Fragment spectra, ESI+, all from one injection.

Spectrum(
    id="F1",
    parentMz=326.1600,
    peakList={326.1614: (100, "C16H24NO6+ precursor"), 309.1082: 19, 307.1290: 17, 308.1143: 16, 309.1454: 15, 70.0659: (12, "C4H8N+"), 308.1509: (12, "C16H22NO5+ (loss of H2O)"), 220.0963: 9, 279.1331: 9, 280.1159: 8, 84.0815: (8, "C5H10N+"), 281.1140: 8, 281.1504: 8, 124.0761: (7, "C7H10NO+"), 180.1021: (7, "C10H14NO2+ (loss of C6H10O4)"), 136.0759: (7, "C8H10NO+ (loss of C8H14O5)"), 290.1041: 7, 289.1186: 7, 308.1876: 6, 98.0605: (6, "C5H8NO+"), 265.1188: 6, 192.1023: (6, "C11H14NO2+ (loss of C5H10O4)")}
)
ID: Ion formula probably C16H24NO6+. Confidence 0.50. RT = 3.1 min

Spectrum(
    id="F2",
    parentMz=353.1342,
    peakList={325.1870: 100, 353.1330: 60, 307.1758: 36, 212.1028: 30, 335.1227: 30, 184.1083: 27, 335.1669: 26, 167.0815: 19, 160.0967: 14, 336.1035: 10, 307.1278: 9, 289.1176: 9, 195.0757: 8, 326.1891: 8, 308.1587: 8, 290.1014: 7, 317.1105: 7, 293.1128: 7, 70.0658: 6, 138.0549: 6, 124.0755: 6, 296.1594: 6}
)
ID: Ion formula probably C16H21N2O7+. This scan alone may not settle the call. RT = 3.0 min

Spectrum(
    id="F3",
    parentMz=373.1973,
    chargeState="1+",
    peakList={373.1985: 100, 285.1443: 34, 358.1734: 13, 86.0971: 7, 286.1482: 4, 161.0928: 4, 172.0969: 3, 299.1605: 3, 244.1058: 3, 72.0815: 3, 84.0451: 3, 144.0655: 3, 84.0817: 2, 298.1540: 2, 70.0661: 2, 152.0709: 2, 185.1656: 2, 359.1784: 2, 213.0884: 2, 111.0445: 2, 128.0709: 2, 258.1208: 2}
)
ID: Small ions: 161.0928 C6H13N2O3+, 152.0709 C8H10NO2+, 144.0655 C6H10NO3+, 86.0971 C5H12N+, 84.0817 C5H10N+, 84.0451 C4H6NO+, 72.0815 C4H10N+. Often a marker: 86.0971 (leucine or isoleucine immonium); isomers are possible. Formula candidates: C17H29N2O7+ (88% of fragment height). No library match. RT = 3.0 min

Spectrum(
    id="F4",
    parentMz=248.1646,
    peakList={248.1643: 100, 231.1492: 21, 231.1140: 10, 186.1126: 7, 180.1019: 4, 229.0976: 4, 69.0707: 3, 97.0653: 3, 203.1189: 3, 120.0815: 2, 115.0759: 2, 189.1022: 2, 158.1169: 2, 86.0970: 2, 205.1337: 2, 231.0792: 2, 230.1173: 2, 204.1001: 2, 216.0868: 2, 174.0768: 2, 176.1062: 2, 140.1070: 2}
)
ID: Ion formula probably C15H22NO2+. RT = 3.0 min

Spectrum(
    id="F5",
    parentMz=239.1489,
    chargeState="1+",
    peakList={89.0604: (100, "C4H9O2+ (*CCOCCO)"), 133.0860: 36, 90.0637: 3, 222.1112: 3, 221.1286: 3, 177.1132: 3}
)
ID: Likely pentaethylene glycol, OCCOCCOCCOCCOCCO (C10H22O6, [M+H]+). Likely class: Organooxygen compounds. Confidence 0.83. RT = 3.1 min.
Candidates for C10H22O6 [M+H]+, with the chance of each: pentaethylene glycol, OCCOCCOCCOCCOCCO (0.83); other (0.17)

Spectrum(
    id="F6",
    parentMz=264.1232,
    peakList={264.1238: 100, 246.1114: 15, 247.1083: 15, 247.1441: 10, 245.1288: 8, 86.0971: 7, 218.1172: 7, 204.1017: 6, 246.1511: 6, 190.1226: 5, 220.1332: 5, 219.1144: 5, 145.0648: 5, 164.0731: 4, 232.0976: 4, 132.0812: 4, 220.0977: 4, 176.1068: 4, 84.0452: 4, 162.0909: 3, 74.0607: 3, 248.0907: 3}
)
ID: Ion formula probably C14H18NO4+. RT = 3.0 min

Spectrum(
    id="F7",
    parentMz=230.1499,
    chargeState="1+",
    peakList={230.1506: (100, "C10H20N3O3+ precursor"), 72.0816: (14, "C4H10N+ (loss of C6H10N2O3)"), 130.0864: (12, "C6H12NO2+ (loss of C4H8N2O)"), 84.0451: (5, "C4H6NO+ (loss of C6H14N2O2)"), 198.1488: 5, 70.0660: (4, "C4H8N+ (loss of C6H12N2O3)"), 86.0972: (4, "C5H12N+ (loss of C5H8N2O3)"), 183.1129: (3, "C9H15N2O2+ (loss of CH5NO)"), 156.1022: (3, "C8H14NO2+ (loss of C2H6N2O)"), 118.0866: (3, "C5H12NO2+ (loss of C5H8N2O)"), 114.0665: (3, "C4H8N3O+ (loss of C6H12O2)"), 170.1175: (2, "C9H16NO2+ (loss of CH4N2O)"), 131.0903: 2, 83.0499: (2, "C5H7O+ (loss of C5H13N3O2)"), 128.0708: (2, "C6H10NO2+ (loss of C4H10N2O)"), 97.0402: (2, "C4H5N2O+ (loss of C6H15NO2)"), 214.1230: 2, 110.0605: (2, "C6H8NO+ (loss of C4H12N2O2)"), 126.0660: (2, "C5H8N3O+ (loss of C5H12O2)"), 152.1068: (1, "C9H14NO+ (loss of CH6N2O2)"), 55.0551: (1, "C4H7+ (loss of C6H13N3O3)"), 126.0563: (1, "C6H8NO2+ (loss of C4H12N2O)")}
)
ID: Ion formula probably C10H20N3O3+. This spectrum alone may not be enough to confirm it. Confidence 0.72. RT = 3.1 min

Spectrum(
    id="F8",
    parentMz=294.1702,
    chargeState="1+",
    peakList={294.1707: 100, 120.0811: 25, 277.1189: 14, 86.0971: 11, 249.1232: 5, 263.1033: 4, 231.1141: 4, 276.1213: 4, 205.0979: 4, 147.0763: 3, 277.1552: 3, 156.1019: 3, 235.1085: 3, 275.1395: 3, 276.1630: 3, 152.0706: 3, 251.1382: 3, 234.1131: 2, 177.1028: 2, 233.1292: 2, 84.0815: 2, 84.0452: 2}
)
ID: Composition C16H24NO4+; not identified further. RT = 3.1 min

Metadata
Listed for the study as a whole: Synechococcus, environmental samples
Mass spectrometer: Q Exactive
This injection: method: Pos mode, MS2
Study: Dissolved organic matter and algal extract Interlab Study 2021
